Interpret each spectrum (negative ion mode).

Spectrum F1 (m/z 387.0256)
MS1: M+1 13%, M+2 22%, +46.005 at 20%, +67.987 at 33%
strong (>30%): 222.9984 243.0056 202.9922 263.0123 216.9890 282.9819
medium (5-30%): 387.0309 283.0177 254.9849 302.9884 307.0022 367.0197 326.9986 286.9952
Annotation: Ranked ion formulas (unconfirmed): C15H10F3N2O5S- (score 0.13, explains 93%). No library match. Retention 6.1 min. Collision energy 40.

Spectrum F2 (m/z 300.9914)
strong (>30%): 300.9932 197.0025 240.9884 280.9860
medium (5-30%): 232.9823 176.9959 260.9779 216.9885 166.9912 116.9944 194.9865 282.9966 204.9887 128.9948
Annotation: Reads as metal adduct ion. Confidence 0.53. The spectrum may be mixed. Retention 6.0 min. Collision energy 40.

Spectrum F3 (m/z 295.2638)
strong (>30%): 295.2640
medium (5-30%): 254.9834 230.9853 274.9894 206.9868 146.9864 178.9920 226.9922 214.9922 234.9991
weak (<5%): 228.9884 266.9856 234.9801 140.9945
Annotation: C19H35O2-; most likely C19H36O2 as [M-H]-. No structure assigned. The spectrum may be mixed. Retention 6.1 min. Collision energy 40.

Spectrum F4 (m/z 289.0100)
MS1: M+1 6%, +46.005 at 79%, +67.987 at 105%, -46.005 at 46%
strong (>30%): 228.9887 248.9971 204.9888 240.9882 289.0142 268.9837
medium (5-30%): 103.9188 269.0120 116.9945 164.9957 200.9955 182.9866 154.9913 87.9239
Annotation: Precursor loses C2H4O2 to 228.9887. No confident formula. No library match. Retention 6.0 min. Collision energy 40.

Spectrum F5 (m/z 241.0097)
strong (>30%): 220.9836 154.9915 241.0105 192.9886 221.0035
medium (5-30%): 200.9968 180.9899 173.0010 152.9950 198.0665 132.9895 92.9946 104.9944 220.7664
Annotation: The ion is C6H4F7O2-. Confidence 0.97. The spectrum may be mixed. Retention 6.1 min. Collision energy 40.
Peaks: 241.0105 precursor; 221.0035 C6H3F6O2- (HF lost); 192.9886 C5F7- (CH4O2 lost); 173.0010 C5H2F5O- (CH2F2O lost); 154.9915 C5F5- (CH4F2O2 lost); 152.9950 C5HF4O- (CH3F3O lost); 104.9944 C4F3-; 92.9946 C3F3-

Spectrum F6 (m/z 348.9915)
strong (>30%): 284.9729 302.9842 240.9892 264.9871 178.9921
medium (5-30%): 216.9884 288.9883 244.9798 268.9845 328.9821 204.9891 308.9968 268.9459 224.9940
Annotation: Precursor loses CH2O2 to 302.9842, CH2O2 + H2O to 284.9729. No confident formula. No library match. The spectrum may be mixed. Retention 6.0 min. Collision energy 40.

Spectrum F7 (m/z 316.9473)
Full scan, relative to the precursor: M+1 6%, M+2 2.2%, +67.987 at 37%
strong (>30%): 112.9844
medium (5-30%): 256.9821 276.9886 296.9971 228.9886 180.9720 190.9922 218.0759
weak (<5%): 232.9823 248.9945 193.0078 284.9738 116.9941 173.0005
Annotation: Reads as salt cluster ion (C5HO6F6Na2-). Confidence 0.86. Retention 6.1 min. Collision energy 40.

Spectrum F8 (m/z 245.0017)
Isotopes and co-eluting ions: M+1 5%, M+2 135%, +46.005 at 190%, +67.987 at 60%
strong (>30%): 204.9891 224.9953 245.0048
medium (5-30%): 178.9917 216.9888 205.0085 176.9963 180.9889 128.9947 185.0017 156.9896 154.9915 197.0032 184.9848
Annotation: The ion is C6H4F6NaO2-. Another ion of the same compound would help confirm this. Retention 6.0 min. Collision energy 40.

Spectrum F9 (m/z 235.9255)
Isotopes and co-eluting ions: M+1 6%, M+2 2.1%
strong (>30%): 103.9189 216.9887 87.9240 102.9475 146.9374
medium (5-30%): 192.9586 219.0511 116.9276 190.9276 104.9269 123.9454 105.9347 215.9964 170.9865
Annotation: Reads as inorganic or metal-containing ion. This scan alone may not settle the call. Confidence 0.78. Retention 6.0 min. Collision energy 40.

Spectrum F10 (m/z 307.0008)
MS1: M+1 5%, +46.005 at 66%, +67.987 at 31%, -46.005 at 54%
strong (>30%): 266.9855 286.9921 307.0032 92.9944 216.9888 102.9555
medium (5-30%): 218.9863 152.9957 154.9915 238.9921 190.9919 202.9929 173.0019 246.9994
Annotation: Precursor loses HF to 286.9921. No confident formula. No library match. Retention 6.0 min. Collision energy 40.

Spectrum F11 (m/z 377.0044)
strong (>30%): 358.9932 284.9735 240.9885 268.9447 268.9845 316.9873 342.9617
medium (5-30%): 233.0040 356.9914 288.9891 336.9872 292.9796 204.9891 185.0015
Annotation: Precursor loses H2O to 358.9932. Ranked ion formulas (unconfirmed): C10H9N4O10S- (score 0.11, explains 81%). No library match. The spectrum may be mixed. Retention 6.1 min. Collision energy 40.

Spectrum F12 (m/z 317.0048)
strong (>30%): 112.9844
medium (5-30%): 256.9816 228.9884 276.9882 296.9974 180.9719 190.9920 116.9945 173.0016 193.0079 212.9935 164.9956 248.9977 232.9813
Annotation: No confident formula. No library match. The spectrum may be mixed. Retention 6.0 min. Collision energy 40.

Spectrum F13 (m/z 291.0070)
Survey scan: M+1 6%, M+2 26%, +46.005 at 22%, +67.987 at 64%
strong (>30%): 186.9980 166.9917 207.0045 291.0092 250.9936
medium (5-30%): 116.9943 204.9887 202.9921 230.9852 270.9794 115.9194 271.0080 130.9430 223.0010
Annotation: Tentative composition C7H6F6NaO4-. Another ion of the same compound would help confirm this. Confidence 0.74. Retention 6.0 min. Collision energy 40.
Peaks: 230.9852 C5H2F6NaO2- (C2H4O2 lost); 223.0010 C5H4F5O4- (C2H2FNa lost); 207.0045 C6H4F4NaO2- (CH2F2O2 lost)

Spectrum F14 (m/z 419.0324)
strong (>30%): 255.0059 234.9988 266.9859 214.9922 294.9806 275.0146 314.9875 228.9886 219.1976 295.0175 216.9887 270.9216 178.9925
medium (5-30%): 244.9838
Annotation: Ranked ion formulas (unconfirmed): C13H15N4O8S2- (score 0.20, explains 84%). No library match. The spectrum may be mixed. Retention 6.1 min. Collision energy 40.

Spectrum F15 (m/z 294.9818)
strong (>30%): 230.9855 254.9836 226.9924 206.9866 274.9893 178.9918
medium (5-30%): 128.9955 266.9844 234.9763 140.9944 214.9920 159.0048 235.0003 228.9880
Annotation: Tentative composition C6H3F7NaO4-. Another ion of the same compound would help confirm this. Confidence 0.63. The spectrum may be mixed. Retention 6.0 min. Collision energy 40.
Peaks: 266.9844 C5H3F7NaO3- (CO lost); 230.9855 C5H2F6NaO2- (CHFO2 lost); 228.9880 C5H3F5NaO3- (CF2O lost); 226.9924 C5H2F7O2- (CHNaO2 lost); 206.9866 C5HF6O2- (CH2FNaO2 lost); 178.9918 C4HF6O-

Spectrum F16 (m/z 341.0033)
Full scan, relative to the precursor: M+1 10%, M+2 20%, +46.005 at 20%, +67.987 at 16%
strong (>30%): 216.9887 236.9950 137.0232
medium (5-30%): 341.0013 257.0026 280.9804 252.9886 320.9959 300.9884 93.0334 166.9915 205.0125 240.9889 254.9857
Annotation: Precursor loses HF to 320.9959, C2H4O2 to 280.9804. No confident formula. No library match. Retention 6.0 min. Collision energy 40.

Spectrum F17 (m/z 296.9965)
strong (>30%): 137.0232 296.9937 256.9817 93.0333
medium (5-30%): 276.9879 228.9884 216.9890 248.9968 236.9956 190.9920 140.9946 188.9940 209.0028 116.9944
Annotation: The ion is C8H4F3N2O7-. Another ion of the same compound would help confirm this. The spectrum may be mixed. Retention 6.0 min. Collision energy 40.

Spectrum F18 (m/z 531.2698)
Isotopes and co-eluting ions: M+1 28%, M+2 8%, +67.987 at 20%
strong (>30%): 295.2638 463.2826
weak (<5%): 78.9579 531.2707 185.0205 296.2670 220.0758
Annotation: C24H45NaO9P-; most likely C23H45O7P as [M-H+HCOONa]-. No structure assigned. Another ion of the same compound would help confirm this. Confidence 0.72. Retention 6.1 min. Collision energy 40.
Peaks: 531.2707 precursor; 463.2826 C23H44O7P- (CHNaO2 lost); 295.2638 C19H35O2-; 78.9579 O3P-

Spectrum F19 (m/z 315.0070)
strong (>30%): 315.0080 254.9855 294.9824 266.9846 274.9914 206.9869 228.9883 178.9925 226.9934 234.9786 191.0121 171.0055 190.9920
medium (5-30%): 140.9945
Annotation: Precursor loses C2H4O2 to 254.9855. No confident formula. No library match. The spectrum may be mixed. Retention 6.0 min. Collision energy 40.

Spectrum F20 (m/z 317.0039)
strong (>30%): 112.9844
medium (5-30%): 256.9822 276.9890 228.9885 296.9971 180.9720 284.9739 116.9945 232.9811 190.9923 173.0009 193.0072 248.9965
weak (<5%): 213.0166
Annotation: No confident formula. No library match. The spectrum may be mixed. Retention 6.0 min. Collision energy 40.

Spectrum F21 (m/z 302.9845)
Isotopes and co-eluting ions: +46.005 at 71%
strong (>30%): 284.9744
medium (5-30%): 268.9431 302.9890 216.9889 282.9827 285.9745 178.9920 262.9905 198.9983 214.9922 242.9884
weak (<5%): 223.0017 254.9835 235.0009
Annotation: Reads as metal adduct ion. Confidence 0.55. Retention 6.1 min. Collision energy 40.

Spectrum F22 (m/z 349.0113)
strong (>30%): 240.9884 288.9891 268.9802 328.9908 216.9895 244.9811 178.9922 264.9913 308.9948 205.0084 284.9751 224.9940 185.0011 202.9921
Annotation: Precursor loses C2H4O2 to 288.9891. No confident formula. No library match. The spectrum may be mixed. Retention 6.1 min. Collision energy 40.

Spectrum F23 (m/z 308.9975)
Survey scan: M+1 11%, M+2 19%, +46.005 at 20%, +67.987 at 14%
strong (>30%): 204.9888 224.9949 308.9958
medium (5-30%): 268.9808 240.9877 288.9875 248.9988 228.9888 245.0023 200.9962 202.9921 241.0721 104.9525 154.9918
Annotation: Tentative composition C7H5F7NaO4-. Another ion of the same compound would help confirm this. Confidence 0.79. Retention 6.1 min. Collision energy 40.
Peaks: 308.9958 precursor; 245.0023 C5H4F7O3- (C2HNaO lost); 240.9877 C6H3F5NaO3- (CH2F2O lost); 228.9888 C5H3F5NaO3- (C2H2F2O lost); 224.9949 C6H3F5NaO2- (CH2F2O2 lost); 202.9921 C6HF6O-; 200.9962 C6H2F5O2-

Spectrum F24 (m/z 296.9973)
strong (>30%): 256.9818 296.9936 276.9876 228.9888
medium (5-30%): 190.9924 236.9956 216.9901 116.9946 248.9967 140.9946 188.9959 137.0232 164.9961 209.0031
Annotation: The ion is C8H4F3N2O7-. Another ion of the same compound would help confirm this. The spectrum may be mixed. Retention 6.0 min. Collision energy 40.

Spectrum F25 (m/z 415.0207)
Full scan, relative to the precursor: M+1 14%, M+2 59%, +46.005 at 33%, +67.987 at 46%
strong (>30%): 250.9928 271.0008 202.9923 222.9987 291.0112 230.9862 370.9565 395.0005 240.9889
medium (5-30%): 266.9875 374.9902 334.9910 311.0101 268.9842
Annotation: Ranked ion formulas (unconfirmed): C11H16N2O11PS- (score 0.19, explains 91%). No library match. Retention 6.1 min. Collision energy 40.

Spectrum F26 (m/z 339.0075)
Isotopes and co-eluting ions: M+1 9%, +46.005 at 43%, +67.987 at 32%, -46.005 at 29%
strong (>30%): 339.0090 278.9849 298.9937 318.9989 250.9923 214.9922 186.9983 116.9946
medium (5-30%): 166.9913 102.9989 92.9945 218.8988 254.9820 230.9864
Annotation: Precursor loses HF to 318.9989, C2H4O2 to 278.9849. No confident formula. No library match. Retention 6.1 min. Collision energy 40.

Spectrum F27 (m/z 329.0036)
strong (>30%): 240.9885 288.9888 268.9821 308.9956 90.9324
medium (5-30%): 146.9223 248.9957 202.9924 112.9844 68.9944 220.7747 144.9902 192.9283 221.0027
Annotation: Precursor loses HF to 308.9956, C2H4O2 to 268.9821. No confident formula. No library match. The spectrum may be mixed. Retention 6.1 min. Collision energy 40.

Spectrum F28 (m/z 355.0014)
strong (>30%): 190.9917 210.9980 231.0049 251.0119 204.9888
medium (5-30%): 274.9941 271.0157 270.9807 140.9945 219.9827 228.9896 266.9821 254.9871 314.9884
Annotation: Reads as cobalt adduct ion (CoC9H16N2O7S-). Confidence 0.51. The spectrum may be mixed. Retention 6.0 min. Collision energy 40.

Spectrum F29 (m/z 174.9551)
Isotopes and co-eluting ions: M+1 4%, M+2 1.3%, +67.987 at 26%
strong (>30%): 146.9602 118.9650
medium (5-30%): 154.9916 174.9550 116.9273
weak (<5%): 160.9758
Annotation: Reads as inorganic or metal-containing ion. This scan alone may not settle the call. Confidence 0.78. Retention 6.0 min. Collision energy 40.

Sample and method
Source: Edwardsiella tarda
Acquired on: Agilent 6470A
Sample: material: Bacterial cells; strain: ATCC 15947; medium: M9 minimal medium; time: 5 h; treatment: control (no arginine); chromatography: Normal phase; Agilent ZORBAX Eclipse Plus C18 (100 x 2.1 mm, 3.5 µm)
Study: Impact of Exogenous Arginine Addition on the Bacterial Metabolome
